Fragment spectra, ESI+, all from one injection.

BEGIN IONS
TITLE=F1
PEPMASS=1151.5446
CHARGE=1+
111.0453 1 C6H7O2+
149.0724 1
155.0702 6
156.0758 2
157.0770 1
173.0835 2
217.1111 2
259.1107 1 C17H16NaO+
270.2839 2
288.2948 2
389.1854 1
838.9691 1
1151.5443 100 precursor
END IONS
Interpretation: Tentative composition C52H88NaO26+. Another ion of the same compound would help confirm this. Confidence 0.66. Retention 5.5 min.

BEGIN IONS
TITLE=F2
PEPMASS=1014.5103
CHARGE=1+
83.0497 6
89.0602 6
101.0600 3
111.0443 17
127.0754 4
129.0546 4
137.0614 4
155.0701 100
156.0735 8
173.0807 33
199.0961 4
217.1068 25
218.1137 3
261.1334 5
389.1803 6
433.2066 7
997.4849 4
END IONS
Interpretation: By mass alone: 111.0443 C6H7O2+, 89.0602 C4H9O2+, 83.0497 C5H7O+. No confident formula. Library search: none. Retention 5.5 min.

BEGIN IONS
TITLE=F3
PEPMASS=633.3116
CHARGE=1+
83.0497 9 C5H7O+
89.0601 3
101.0600 6 C5H9O2+
111.0443 29 C6H7O2+
127.0754 4 C7H11O2+
129.0546 12 C6H9O3+
155.0701 100
156.0735 11
173.0807 61 C8H13O4+
174.0842 7
183.1014 4
199.0964 3
208.1016 5
217.1068 35 C10H17O5+
218.1102 5
227.1275 5 C12H19O4+
245.1380 5 C12H21O5+
261.1331 3
345.1540 5 C16H25O8+
389.1800 8 C18H29O9+
433.2060 5
633.3105 12 precursor
END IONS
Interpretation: Tentative composition C30H49O14+. Confidence 0.69. Retention 5.4 min.

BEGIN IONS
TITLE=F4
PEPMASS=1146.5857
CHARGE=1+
83.0497 6 C5H7O+
89.0602 10 C4H9O2+
109.0650 3
111.0443 16 C6H7O2+
127.0754 4 C7H11O2+
129.0547 5 C6H9O3+
133.0859 5
137.0597 6 C8H9O2+
155.0701 100
156.0734 8
173.0807 34 C8H13O4+
181.0856 4
199.0963 6 C10H15O4+
217.1068 26 C10H17O5+
261.1329 8 C12H21O6+
389.1801 6 C18H29O9+
433.2065 6 C20H33O10+
END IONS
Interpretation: C52H92NO26+; most likely C26H44O13 as [2M+NH4]+. No structure assigned. Another ion of the same compound would help confirm this. Confidence 0.73. Retention 5.5 min.

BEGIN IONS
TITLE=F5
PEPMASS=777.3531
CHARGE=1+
83.0497 7 C5H7O+
101.0601 3
111.0443 18 C6H7O2+
127.0754 5 C7H11O2+
129.0546 4 C6H9O3+
155.0701 100
156.0734 9
173.0807 52 C8H13O4+
174.0840 5
217.1068 28 C10H17O5+
218.1102 3
345.1540 5 C16H25O8+
389.1801 16 C18H29O9+
390.1836 4
433.2064 4
777.3529 6 precursor
END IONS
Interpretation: C36H57O18+; most likely C18H28O9 as [2M+H]+. No structure assigned. Class: Carboxylic acids and derivatives. Another ion of the same compound would help confirm this. Confidence 0.78. Retention 5.5 min.

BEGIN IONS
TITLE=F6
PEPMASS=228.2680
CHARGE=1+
83.0869 3
84.0903 2
95.0870 1
109.1027 1
116.1436 23 C7H18N+
117.1472 2
155.0720 1
228.2684 100 precursor
END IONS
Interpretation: The ion is C15H34N+. Class: Organonitrogen compounds. This scan alone may not settle the call. Confidence 0.98. Retention 5.4 min.

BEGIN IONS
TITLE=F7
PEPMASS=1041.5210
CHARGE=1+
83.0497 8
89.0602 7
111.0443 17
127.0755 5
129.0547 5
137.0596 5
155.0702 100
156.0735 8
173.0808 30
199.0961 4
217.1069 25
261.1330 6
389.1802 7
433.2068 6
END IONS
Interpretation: By mass alone: 129.0547 C6H9O3+, 111.0443 C6H7O2+, 89.0602 C4H9O2+, 83.0497 C5H7O+. No confident formula. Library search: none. Retention 5.5 min.

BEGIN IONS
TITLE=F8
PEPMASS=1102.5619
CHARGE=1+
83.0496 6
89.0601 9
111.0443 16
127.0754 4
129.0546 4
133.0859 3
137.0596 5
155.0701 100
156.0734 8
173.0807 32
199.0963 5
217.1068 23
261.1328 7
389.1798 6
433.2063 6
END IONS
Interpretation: By mass alone: 111.0443 C6H7O2+, 89.0601 C4H9O2+, 83.0496 C5H7O+. No confident formula. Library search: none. Retention 5.5 min.

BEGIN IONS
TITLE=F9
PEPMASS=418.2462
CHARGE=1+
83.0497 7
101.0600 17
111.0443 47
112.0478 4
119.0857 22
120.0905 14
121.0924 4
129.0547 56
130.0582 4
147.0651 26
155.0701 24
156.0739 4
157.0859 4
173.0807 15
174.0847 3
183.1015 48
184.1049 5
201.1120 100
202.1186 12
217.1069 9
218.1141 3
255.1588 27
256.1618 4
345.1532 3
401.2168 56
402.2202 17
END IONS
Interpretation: Likely magnesium adduct ion: MgC17H38N4O4S+. Confidence 0.56. Retention 5.4 min.

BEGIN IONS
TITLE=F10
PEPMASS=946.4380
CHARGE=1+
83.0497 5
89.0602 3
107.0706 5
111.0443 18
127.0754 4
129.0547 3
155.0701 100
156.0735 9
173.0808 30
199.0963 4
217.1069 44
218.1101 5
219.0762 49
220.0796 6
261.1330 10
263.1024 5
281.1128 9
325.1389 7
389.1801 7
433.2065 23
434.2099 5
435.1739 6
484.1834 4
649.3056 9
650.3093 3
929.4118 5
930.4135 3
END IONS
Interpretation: By mass alone: 111.0443 C6H7O2+, 107.0706 C4H11O3+. No confident formula. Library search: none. Retention 5.4 min.

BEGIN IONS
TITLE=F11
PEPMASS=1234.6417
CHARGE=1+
83.0497 7 C5H7O+
89.0602 13 C4H9O2+
109.0650 3
111.0443 17 C6H7O2+
127.0754 5 C7H11O2+
129.0547 5 C6H9O3+
133.0859 6
137.0596 7 C8H9O2+
155.0701 100
156.0734 8
173.0807 32 C8H13O4+
181.0857 4 C10H13O3+
193.0971 3
199.0963 6 C10H15O4+
217.1068 24 C10H17O5+
261.1329 9 C12H21O6+
315.1698 3
371.2317 4
389.1801 6 C18H29O9+
433.2064 5 C20H33O10+
END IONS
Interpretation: Tentative composition C56H100NO28+. Another ion of the same compound would help confirm this. Confidence 0.71. Retention 5.4 min.

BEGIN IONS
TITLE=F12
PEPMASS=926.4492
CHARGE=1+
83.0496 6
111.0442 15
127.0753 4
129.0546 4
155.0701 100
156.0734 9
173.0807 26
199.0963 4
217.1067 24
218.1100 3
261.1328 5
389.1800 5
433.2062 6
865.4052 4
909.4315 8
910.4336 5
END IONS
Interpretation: By mass alone: 111.0442 C6H7O2+, 83.0496 C5H7O+. No confident formula. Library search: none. Retention 5.5 min.

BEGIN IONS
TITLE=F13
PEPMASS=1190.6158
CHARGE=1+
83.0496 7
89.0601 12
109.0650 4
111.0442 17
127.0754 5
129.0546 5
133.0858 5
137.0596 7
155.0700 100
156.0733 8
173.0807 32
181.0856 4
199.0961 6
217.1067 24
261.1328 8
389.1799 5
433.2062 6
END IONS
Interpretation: By mass alone: 111.0442 C6H7O2+, 89.0601 C4H9O2+, 83.0496 C5H7O+. No confident formula. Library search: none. Retention 5.4 min.

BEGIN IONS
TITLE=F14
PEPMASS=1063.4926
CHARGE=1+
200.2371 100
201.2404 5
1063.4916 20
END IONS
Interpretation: Tentative composition C48H80NaO24+. Another ion of the same compound would help confirm this. Much of the strong signal is not assigned to this ion. Retention 5.5 min.

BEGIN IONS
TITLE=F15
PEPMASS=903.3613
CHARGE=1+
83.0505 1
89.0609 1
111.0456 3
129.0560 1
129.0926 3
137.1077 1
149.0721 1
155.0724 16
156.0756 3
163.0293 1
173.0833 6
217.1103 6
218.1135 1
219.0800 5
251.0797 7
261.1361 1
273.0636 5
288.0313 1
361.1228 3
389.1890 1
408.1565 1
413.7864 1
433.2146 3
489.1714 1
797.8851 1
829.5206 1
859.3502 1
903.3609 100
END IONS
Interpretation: Tentative composition C40H64KO20+. Another ion of the same compound would help confirm this. Retention 5.5 min.

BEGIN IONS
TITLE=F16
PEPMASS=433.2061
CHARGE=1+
83.0497 7 C5H7O+
111.0443 17 C6H7O2+
119.0857 5 C9H11+
127.0754 5 C7H11O2+
129.0547 3
155.0701 100
156.0734 11
173.0807 21 C8H13O4+
217.1068 15 C10H17O5+
389.1800 7 C18H29O9+ loss of C2H4O
433.2064 31 precursor
END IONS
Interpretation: Tentatively 1,4,7,14,17,20-hexaoxacyclohexacosane-8,13,21,26-tetrone, O=C1CCCCC(=O)OCCOCCOC(=O)CCCCC(=O)OCCOCCO1 (C20H32O10, [M+H]+). Confidence 0.67. Retention 5.4 min.
Possible structures for C20H32O10 [M+H]+ (probability): 1,4,7,14,17,20-hexaoxacyclohexacosane-8,13,21,26-tetrone, O=C1CCCCC(=O)OCCOCCOC(=O)CCCCC(=O)OCCOCCO1: 0.67; something else: 0.33

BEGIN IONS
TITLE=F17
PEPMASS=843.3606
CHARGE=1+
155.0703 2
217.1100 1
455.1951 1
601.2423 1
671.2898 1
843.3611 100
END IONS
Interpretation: C38H60NaO19+; most likely C38H60O19 as [M+Na]+. No structure assigned. Another ion of the same compound would help confirm this. Confidence 0.83. Retention 5.5 min.

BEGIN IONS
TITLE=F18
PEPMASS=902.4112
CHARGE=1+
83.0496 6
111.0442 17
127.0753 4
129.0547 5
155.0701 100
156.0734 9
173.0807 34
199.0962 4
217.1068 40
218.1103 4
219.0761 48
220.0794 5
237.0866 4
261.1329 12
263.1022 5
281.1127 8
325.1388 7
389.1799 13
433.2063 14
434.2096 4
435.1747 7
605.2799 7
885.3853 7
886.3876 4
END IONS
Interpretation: By mass alone: 111.0442 C6H7O2+, 83.0496 C5H7O+. No confident formula. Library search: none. Retention 5.4 min.

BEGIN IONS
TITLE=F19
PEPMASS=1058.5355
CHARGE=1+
83.0497 7 C5H7O+
89.0602 7 C4H9O2+
111.0443 17 C6H7O2+
127.0754 5 C7H11O2+
129.0547 5 C6H9O3+
137.0596 5 C8H9O2+
155.0701 100
156.0734 8
173.0807 31 C8H13O4+
199.0963 4 C10H15O4+
217.1068 24 C10H17O5+
261.1328 6 C12H21O6+
389.1802 6 C18H29O9+
433.2067 6 C20H33O10+
END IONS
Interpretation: Tentative composition C48H84NO24+. Confidence 0.53. Retention 5.5 min.

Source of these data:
Sample origin: Homo sapiens
Instrument: Q Exactive
Study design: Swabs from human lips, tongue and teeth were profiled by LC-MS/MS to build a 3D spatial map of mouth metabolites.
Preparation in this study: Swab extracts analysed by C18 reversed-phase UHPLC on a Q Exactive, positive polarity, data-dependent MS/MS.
Method: C18 RP-UHPLC, Q Exactive, positive mode
Material: mouth swab
Dataset: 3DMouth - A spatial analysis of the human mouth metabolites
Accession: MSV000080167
